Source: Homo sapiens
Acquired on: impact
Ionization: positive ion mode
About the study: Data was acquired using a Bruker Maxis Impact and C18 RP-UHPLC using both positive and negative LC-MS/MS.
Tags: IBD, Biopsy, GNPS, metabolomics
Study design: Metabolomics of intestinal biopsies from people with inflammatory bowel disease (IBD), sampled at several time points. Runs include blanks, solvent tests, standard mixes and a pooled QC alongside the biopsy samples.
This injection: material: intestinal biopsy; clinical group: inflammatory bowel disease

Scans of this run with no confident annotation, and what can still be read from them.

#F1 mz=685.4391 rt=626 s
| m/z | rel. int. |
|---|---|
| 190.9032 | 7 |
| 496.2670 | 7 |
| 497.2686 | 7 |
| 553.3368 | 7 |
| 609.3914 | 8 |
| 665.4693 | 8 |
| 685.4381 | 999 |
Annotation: Ion formula probably C42H63NaO4P+. This ion alone may not settle the call.

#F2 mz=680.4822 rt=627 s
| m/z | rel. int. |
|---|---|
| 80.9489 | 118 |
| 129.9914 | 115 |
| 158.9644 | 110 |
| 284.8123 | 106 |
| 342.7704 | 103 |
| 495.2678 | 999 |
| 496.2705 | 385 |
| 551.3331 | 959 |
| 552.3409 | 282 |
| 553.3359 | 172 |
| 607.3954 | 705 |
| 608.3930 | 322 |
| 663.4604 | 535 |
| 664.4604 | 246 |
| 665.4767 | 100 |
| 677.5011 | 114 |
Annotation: Ion formula probably C42H67NO4P+. Likely class: Organic phosphoric acids and derivatives.
Peaks:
495.2678 C30H40O4P+
551.3331 C34H48O4P+
552.3409 C34H49O4P+•
607.3954 C38H56O4P+ (loss of C4H11N)
608.3930 C37H55NO4P+ (loss of C5H12)
663.4604 C42H64O4P+ (loss of NH3)
664.4604 C42H65O4P+•

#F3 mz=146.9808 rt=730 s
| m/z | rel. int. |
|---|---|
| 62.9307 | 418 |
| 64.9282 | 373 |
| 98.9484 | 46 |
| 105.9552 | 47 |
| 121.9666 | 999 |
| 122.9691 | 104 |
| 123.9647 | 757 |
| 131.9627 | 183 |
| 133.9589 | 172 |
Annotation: Reads as inorganic or metal-containing ion.

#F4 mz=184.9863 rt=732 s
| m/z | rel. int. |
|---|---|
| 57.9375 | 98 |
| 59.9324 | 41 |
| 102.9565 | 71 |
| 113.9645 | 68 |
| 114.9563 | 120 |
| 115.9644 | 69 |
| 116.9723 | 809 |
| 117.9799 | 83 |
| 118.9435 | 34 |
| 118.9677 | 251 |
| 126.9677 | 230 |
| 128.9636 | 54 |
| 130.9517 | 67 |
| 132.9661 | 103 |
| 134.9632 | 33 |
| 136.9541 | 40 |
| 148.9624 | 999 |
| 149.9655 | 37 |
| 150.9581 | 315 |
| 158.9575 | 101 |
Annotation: Reads as inorganic or metal-containing ion.
